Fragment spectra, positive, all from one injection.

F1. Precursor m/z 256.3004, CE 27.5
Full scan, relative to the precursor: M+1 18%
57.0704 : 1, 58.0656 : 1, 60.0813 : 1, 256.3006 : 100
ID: Likely Trimethyltetradecylammonium, CCCCCCCCCCCCCC[N+](C)(C)C or a close isomer (C17H38N, [M]+). Likely class: Organonitrogen compounds. Eluted at 1410 s.
Fragment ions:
256.3006 precursor
60.0813 C3H10N+
58.0656 C3H8N+
57.0704 C4H9+
Possible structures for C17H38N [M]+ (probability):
47% Trimethyltetradecylammonium, CCCCCCCCCCCCCC[N+](C)(C)C
53% something else

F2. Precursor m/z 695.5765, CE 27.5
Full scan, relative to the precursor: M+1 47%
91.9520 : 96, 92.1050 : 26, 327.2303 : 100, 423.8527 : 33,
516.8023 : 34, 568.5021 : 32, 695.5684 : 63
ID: Reads as inorganic or metal-containing ion. Eluted at 1415 s.

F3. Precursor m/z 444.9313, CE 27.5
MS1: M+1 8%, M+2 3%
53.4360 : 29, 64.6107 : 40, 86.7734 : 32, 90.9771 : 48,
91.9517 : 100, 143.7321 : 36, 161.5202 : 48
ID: Reads as inorganic or metal-containing ion. This scan alone may not settle the call. Eluted at 1420 s.

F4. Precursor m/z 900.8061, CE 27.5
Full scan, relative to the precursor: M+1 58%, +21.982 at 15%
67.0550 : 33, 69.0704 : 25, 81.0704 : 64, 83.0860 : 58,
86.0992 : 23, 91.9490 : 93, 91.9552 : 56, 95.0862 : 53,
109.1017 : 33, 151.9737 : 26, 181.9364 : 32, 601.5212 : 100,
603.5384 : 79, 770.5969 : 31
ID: Composition C57H106NO6+; not identified further. Likely class: Glycerolipids. This scan alone may not settle the call. Eluted at 1421 s.
Fragment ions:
603.5384 C39H71O4+
601.5212 C39H69O4+
109.1017 C8H13+
95.0862 C7H11+
83.0860 C6H11+
81.0704 C6H9+
69.0704 C5H9+
67.0550 C5H7+

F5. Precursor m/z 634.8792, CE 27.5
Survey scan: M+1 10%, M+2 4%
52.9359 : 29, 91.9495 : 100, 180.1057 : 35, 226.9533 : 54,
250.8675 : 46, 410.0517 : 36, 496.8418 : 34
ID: Reads as inorganic or metal-containing ion. Eluted at 1425 s.

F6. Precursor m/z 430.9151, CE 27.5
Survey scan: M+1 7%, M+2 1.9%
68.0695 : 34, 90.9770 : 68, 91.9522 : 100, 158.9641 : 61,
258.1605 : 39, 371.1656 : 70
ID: Reads as inorganic or metal-containing ion. Eluted at 1428 s.

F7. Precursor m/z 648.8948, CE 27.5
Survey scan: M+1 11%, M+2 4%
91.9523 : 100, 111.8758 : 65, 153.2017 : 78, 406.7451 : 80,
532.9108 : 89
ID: Reads as inorganic or metal-containing ion. Eluted at 1432 s.

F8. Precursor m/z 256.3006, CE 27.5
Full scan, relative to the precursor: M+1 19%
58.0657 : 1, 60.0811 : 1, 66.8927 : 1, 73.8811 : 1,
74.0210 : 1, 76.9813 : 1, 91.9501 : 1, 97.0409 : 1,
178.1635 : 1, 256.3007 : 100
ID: Ion formula probably C17H38N+. Eluted at 1432 s.

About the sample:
Organism: Mus musculus
Mass spectrometer: Thermo Q Exactive Orbitrap
Sample metadata: medium: high-fat diet; treatment: vehicle; material: blood plasma; sample source: Plasma; diet: HFD; chromatography: Reversed phase; Thermo Acclaim C30 (150 x 2.1mm,3um)
Title: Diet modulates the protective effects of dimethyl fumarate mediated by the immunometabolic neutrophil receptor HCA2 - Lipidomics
